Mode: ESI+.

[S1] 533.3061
531.2875 / 100.00% | 123.0808 / 66.38% (C8H11O+) | 137.0959 / 59.25% (C9H13O+) | 119.0855 / 58.62% (C9H11+) | 153.0918 / 58.39% (C9H13O2+) | 191.1040 / 57.91% (C10H16NaO2+) | 147.1162 / 57.80% | 133.0975 / 55.98% | 205.1221 / 52.48% (C13H17O2+) | 515.2625 / 52.48% | 135.1173 / 51.65% | 175.1114 / 51.14% (C12H15O+) | 497.2906 / 49.72% | 145.1015 / 48.15%
Identity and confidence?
Ion formula probably C28H46NaO8+. A better scan would help confirm this. (p = 0.81). Elutes at 265 s.

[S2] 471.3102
177.0906 / 100.00% (C11H13O2+) | 331.1524 / 43.21% (C19H23O5+ (loss of C10H20)) | 187.1475 / 42.97% (C14H19+) | 107.0860 / 41.65% (C8H11+) | 147.1182 / 41.26% | 145.1020 / 40.67% | 173.1321 / 40.60% (C13H17+) | 215.1419 / 38.53% (C15H19O+) | 159.0797 / 37.79% (C11H11O+) | 159.1160 / 37.11% (C12H15+) | 149.1326 / 36.45% (C11H17+) | 109.1021 / 35.72% (C8H13+) | 161.1332 / 35.42% (C12H17+) | 135.1153 / 35.30%
Best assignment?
Ion formula probably C29H43O5+. (p = 0.82). Elutes at 288 s.

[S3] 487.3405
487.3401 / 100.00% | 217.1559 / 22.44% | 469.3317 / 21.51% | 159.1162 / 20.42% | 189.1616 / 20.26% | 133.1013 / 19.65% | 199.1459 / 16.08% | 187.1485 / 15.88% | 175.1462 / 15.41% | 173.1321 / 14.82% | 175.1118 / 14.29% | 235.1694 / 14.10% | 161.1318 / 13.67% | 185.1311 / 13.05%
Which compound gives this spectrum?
Composition C30H47O5+; not identified further. Elutes at 281 s.

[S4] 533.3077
531.2875 / 100.00% | 189.1274 / 71.09% (C13H17O+) | 119.0858 / 67.02% (C9H11+) | 173.1297 / 66.76% | 159.1189 / 61.68% | 213.1289 / 61.28% | 161.0941 / 60.56% (C9H14NaO+) | 185.1320 / 59.44% (C14H17+) | 515.3009 / 58.07% | 121.1007 / 57.07% | 163.1115 / 54.47% (C11H15O+) | 187.1096 / 52.74% (C11H16NaO+) | 233.1137 / 51.62% (C12H18NaO3+) | 217.1232 / 49.03% (C14H17O2+)
Annotation?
Ion formula probably C28H46NaO8+. A better scan would help confirm this. (p = 0.81). Elutes at 259 s.

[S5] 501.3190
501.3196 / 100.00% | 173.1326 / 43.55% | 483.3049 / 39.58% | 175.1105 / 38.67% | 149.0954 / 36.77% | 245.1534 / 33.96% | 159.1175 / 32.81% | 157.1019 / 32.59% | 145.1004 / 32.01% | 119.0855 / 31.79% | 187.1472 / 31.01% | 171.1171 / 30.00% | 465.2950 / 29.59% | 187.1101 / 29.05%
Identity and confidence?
Ion formula probably C30H45O6+. Elutes at 261 s.

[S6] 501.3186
501.3200 / 100.00% (C30H45O6+ (precursor)) | 173.1317 / 51.90% (C13H17+) | 159.1152 / 41.97% | 483.3044 / 40.31% | 133.1010 / 38.06% | 189.1251 / 36.30% | 149.0956 / 31.27% (C10H13O+) | 175.1093 / 31.08% | 135.1171 / 30.74% | 465.2965 / 29.69% | 185.1315 / 29.52% (C14H17+) | 203.1422 / 28.78% (C14H19O+) | 191.1063 / 28.66% (C12H15O2+) | 153.0907 / 28.64% (C9H13O2+)
Best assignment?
Composition C30H45O6+; not identified further. A better scan would help confirm this. (p = 0.97). Elutes at 259 s.

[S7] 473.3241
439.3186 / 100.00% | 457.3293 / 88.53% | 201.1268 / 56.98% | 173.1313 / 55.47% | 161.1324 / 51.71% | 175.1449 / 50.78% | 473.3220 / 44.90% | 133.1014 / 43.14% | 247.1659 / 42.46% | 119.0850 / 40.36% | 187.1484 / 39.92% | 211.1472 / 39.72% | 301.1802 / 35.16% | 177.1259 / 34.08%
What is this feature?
Ion formula probably C29H45O5+. Elutes at 269 s.

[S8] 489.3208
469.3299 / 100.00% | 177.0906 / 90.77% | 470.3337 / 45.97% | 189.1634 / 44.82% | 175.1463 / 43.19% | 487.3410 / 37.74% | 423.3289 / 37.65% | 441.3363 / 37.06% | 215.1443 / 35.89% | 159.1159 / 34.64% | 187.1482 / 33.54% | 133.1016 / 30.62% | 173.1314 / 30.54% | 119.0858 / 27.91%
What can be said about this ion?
Ion formula probably C29H45O6+. Elutes at 288 s.

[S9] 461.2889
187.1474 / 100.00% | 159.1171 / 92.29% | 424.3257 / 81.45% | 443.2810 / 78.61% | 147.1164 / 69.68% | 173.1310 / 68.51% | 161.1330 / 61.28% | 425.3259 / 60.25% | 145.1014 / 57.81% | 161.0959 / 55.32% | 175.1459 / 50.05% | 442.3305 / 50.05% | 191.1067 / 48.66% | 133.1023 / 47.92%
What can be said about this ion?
Ion formula probably C27H41O6+. Elutes at 272 s.

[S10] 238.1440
178.1221 / 100.00% (C11H16NO+ (loss of C2H4O2)) | 136.1115 / 19.10% (C9H14N+ (loss of C4H6O3)) | 179.1263 / 17.20% | 148.0763 / 9.37% (C9H10NO+ (loss of C4H10O2)) | 238.1446 / 9.25% (C13H20NO3+ (precursor)) | 109.0654 / 4.02% (C7H9O+ (loss of C6H11NO2)) | 150.1272 / 2.97% | 137.0953 / 2.83% | 119.0842 / 2.59% | 108.0808 / 1.67% | 121.0896 / 1.54% | 180.1245 / 1.44% | 149.0814 / 1.26% | 166.0831 / 1.08%
Identity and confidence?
C13H20NO3+; most likely C13H19NO3 as [M+H]+. No structure assigned. (p = 0.85). Elutes at 279 s.

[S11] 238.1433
178.1224 / 100.00% (C11H16NO+ (loss of C2H4O2)) | 136.1119 / 21.04% (C9H14N+ (loss of C4H6O3)) | 179.1245 / 15.31% | 148.0760 / 12.24% (C9H10NO+ (loss of C4H10O2)) | 238.1437 / 9.38% (C13H20NO3+ (precursor)) | 109.0649 / 6.20% (C7H9O+ (loss of C6H11NO2)) | 137.0963 / 4.64% (C9H13O+ (loss of C4H7NO2)) | 119.0857 / 3.96% | 150.1278 / 3.74% | 137.1154 / 3.07% | 149.0818 / 2.87% | 162.0907 / 2.03% | 108.0818 / 1.68% | 121.0890 / 1.43%
Which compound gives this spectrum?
C13H20NO3+; most likely C13H19NO3 as [M+H]+. No structure assigned. (p = 0.86). Elutes at 276 s.

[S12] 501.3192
501.3198 / 100.00% (C30H45O6+ (precursor)) | 173.1308 / 24.83% | 133.1005 / 23.51% | 135.1175 / 22.66% | 185.1317 / 22.09% (C14H17+) | 483.3084 / 21.61% (C30H43O5+ (loss of H2O)) | 161.0957 / 20.64% (C11H13O+) | 187.1112 / 20.28% (C13H15O+) | 159.1160 / 19.81% (C12H15+) | 199.1483 / 19.20% (C15H19+) | 171.1178 / 18.44% | 205.1578 / 16.19% (C14H21O+) | 189.0900 / 16.02% (C12H13O2+) | 145.1030 / 15.70%
Identity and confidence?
Ion formula probably C30H45O6+. (p = 0.81). Elutes at 270 s.

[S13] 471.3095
159.1172 / 100.00% (C12H15+) | 133.1003 / 83.74% | 189.1277 / 74.22% (C13H17O+) | 119.0865 / 65.48% | 161.1314 / 64.55% (C12H17+) | 173.1333 / 63.53% (C13H17+) | 145.1004 / 58.20% | 147.1172 / 57.57% | 135.0793 / 56.35% | 197.1308 / 55.03% | 189.1622 / 53.42% | 231.1406 / 51.90% | 215.1436 / 51.71% (C15H19O+) | 183.1130 / 51.12%
What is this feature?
Ion formula probably C29H43O5+. (p = 0.86). Elutes at 266 s.

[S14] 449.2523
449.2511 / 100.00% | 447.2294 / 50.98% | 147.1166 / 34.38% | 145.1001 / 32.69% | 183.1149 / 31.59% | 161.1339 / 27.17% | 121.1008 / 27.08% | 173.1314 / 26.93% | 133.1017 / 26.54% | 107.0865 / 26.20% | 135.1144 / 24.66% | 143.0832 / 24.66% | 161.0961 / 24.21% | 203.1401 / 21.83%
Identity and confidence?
Ion formula probably C25H37O7+. Elutes at 260 s.

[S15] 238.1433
178.1218 / 100.00% (C11H16NO+ (loss of C2H4O2)) | 136.1110 / 20.96% (C9H14N+ (loss of C4H6O3)) | 179.1255 / 14.32% | 148.0757 / 11.12% (C9H10NO+ (loss of C4H10O2)) | 238.1414 / 8.39% (C13H20NO3+ (precursor)) | 109.0647 / 7.20% (C7H9O+ (loss of C6H11NO2)) | 150.1277 / 6.40% (C10H16N+ (loss of C3H4O3)) | 149.0807 / 3.15% | 119.0864 / 3.03% | 108.0786 / 2.85% | 137.1133 / 2.52% | 137.0939 / 2.31% | 162.0931 / 2.22% | 107.0765 / 1.80%
What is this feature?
C13H20NO3+; most likely C13H19NO3 as [M+H]+. No structure assigned. A better scan would help confirm this. (p = 0.83). Elutes at 277 s.

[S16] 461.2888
133.1001 / 100.00% | 173.1321 / 71.48% (C13H17+) | 145.0999 / 62.55% | 187.1499 / 56.40% | 161.1316 / 52.10% (C12H17+) | 199.1473 / 47.63% (C15H19+) | 191.1082 / 47.39% | 185.1345 / 45.83% | 197.1328 / 44.82% (C15H17+) | 121.1018 / 44.34% | 149.0961 / 43.85% (C10H13O+) | 149.1310 / 43.33% | 189.1635 / 42.26% (C14H21+) | 135.1158 / 42.09%
Annotation?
Ion formula probably C27H41O6+. (p = 0.57). Elutes at 287 s.

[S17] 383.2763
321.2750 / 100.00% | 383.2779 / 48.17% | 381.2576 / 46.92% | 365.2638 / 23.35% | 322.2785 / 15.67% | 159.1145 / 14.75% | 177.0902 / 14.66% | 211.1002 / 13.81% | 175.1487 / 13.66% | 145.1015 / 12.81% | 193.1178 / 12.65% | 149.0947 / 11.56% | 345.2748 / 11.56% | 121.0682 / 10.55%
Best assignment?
No confident formula. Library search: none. Elutes at 275 s.

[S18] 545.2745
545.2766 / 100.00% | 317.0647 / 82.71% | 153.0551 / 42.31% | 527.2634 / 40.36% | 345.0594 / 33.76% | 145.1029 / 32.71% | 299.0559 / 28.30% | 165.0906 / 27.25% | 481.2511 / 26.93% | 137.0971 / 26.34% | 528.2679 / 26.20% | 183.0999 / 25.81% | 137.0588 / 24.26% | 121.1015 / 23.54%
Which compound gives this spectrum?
Composition C30H41O9+; not identified further. Elutes at 261 s.

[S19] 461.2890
185.1318 / 100.00% (C14H17+) | 133.1004 / 94.91% | 175.1107 / 93.77% (C12H15O+) | 159.1173 / 88.76% (C12H15+) | 173.1313 / 85.12% | 201.1271 / 73.49% (C14H17O+) | 199.1454 / 71.33% | 147.1152 / 66.37% | 149.0944 / 63.17% | 119.0857 / 62.82% (C9H11+) | 201.1619 / 62.34% | 121.1008 / 61.63% | 197.1308 / 58.69% | 215.1403 / 57.37%
Which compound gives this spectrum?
Ion formula probably C27H41O6+. (p = 0.82). Elutes at 267 s.

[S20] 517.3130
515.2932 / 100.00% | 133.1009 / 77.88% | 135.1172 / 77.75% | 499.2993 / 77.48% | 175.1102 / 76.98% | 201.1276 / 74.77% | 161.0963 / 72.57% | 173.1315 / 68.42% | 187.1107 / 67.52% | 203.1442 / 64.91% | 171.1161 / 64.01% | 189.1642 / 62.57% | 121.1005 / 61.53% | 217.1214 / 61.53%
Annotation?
Ion formula probably C30H45O7+. A better scan would help confirm this. Elutes at 284 s.

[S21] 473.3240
413.3051 / 100.00% (C27H41O3+ (loss of C2H4O2)) | 473.3259 / 32.06% (C29H45O5+ (precursor)) | 147.1145 / 31.62% | 135.1154 / 29.88% | 247.1687 / 29.66% (C16H23O2+) | 133.1016 / 29.30% | 211.1473 / 27.15% (C16H19+) | 175.1486 / 26.44% (C13H19+) | 173.1323 / 25.56% (C13H17+) | 285.1841 / 25.29% (C19H25O2+ (loss of C10H20O3)) | 439.3167 / 24.85% | 107.0857 / 24.66% (C8H11+) | 301.1825 / 24.58% | 173.0933 / 23.46%
Best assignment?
Ion formula probably C29H45O5+. (p = 0.57). Elutes at 282 s.
Ranked candidates for C29H44O5 [M+H]+: 13% Hecogenin acetate, CC(=O)OC1CCC2(C)C(CCC3C2CC(=O)C2(C)C3CC3OC4(CCC(C)CO4)C(C)C32)C1; 7% CC(=O)OC1CCC2(C)C(CCC3C2CCC2(C)C3CC3OC4(CC(C)CO4)C(=O)C(C)C32)C1; 80% not listed

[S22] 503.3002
161.0951 / 100.00% (C11H13O+) | 145.0997 / 89.39% | 121.1004 / 84.39% | 189.1264 / 81.65% (C13H17O+) | 173.1315 / 79.28% (C13H17+) | 501.3137 / 75.78% | 467.3112 / 75.34% | 159.1159 / 74.34% (C12H15+) | 485.3284 / 73.78% | 133.1007 / 73.22% | 177.0910 / 73.16% (C11H13O2+) | 485.2900 / 62.08% (C29H41O6+ (loss of H2O)) | 231.1379 / 60.17% (C15H19O2+) | 151.1090 / 56.55%
Best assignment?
Ion formula probably C29H43O7+. (p = 0.90). Elutes at 258 s.
Ranked candidates for C29H42O7 [M+H]+: 13% Spirofungin A, CC(C=CC(O)C(C)C=CC(=O)O)=CCC1OC2(CCC(C)C(C=CC(C)=CC(=O)O)O2)CCC1C; 87% not listed

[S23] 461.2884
173.1322 / 100.00% (C13H17+) | 147.1171 / 95.00% | 185.1310 / 92.97% | 175.1463 / 86.21% | 187.1485 / 85.94% (C14H19+) | 135.1182 / 85.67% | 133.1004 / 82.89% | 171.1178 / 68.59% | 145.1013 / 68.49% | 119.0852 / 64.00% (C9H11+) | 121.1000 / 62.51% | 149.0959 / 61.02% (C10H13O+) | 173.0945 / 60.78% | 207.1372 / 60.78% (C13H19O2+)
What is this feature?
Ion formula probably C27H41O6+. A better scan would help confirm this. (p = 0.89). Elutes at 261 s.

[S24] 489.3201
177.0909 / 100.00% (C11H13O2+) | 317.2462 / 32.35% (C21H33O2+ (loss of C8H12O4)) | 163.0748 / 14.03% (C10H11O2+) | 145.1008 / 11.29% | 133.1014 / 11.21% | 205.1214 / 10.99% (C13H17O2+) | 189.1629 / 9.89% (C14H21+) | 178.0930 / 9.16% | 318.2501 / 9.12% | 187.1118 / 9.04% (C13H15O+) | 191.1062 / 8.73% (C12H15O2+) | 159.0798 / 8.38% (C11H11O+) | 187.1476 / 8.31% (C14H19+) | 121.1011 / 7.78%
Best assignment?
Ion formula probably C29H45O6+. A better scan would help confirm this. (p = 0.82). Elutes at 287 s.

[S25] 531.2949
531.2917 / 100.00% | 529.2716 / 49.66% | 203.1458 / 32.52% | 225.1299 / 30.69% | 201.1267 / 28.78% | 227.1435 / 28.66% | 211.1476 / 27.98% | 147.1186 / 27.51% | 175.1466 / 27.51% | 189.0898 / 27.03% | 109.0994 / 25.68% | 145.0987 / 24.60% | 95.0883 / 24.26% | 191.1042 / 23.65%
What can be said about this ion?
Ion formula probably C30H43O8+. Elutes at 279 s.

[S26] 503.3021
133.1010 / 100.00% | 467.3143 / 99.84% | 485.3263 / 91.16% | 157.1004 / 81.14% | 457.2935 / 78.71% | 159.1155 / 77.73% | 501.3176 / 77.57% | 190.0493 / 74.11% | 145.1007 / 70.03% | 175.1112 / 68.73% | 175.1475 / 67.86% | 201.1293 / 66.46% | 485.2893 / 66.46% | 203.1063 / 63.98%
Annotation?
Ion formula probably C29H43O7+. A better scan would help confirm this. Elutes at 264 s.

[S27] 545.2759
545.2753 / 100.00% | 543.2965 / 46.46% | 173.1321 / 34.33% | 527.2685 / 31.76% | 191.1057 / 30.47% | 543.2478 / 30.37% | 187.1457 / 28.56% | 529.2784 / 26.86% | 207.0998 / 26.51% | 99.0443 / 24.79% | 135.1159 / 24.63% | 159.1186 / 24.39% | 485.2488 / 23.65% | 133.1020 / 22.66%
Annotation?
Ion formula probably C30H41O9+. A better scan would help confirm this. Elutes at 284 s.

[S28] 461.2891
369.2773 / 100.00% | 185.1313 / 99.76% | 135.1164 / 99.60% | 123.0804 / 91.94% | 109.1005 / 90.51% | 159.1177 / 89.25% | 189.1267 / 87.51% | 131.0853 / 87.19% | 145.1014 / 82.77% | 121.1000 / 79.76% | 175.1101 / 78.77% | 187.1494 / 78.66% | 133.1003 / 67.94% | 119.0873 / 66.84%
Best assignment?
Ion formula probably C27H41O6+. Elutes at 266 s.

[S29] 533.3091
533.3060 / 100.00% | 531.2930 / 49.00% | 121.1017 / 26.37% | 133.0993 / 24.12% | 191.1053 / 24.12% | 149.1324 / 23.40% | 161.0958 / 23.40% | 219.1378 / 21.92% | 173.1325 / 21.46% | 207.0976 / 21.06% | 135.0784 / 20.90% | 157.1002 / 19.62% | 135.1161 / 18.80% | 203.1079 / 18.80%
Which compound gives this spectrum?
By mass alone: 173.1325 C13H17+, 149.1324 C11H17+. No confident formula. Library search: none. Elutes at 282 s.

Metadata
Organism: Atta texana
Acquired on: maXis
Method: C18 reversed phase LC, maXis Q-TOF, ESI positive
Material: fungus garden
Extract: dichloromethane-methanol (2:1)
Setting: fungus garden layer C
Data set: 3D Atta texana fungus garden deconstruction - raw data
Keywords: Atta texana, Fungus-growing Atta texana
Repository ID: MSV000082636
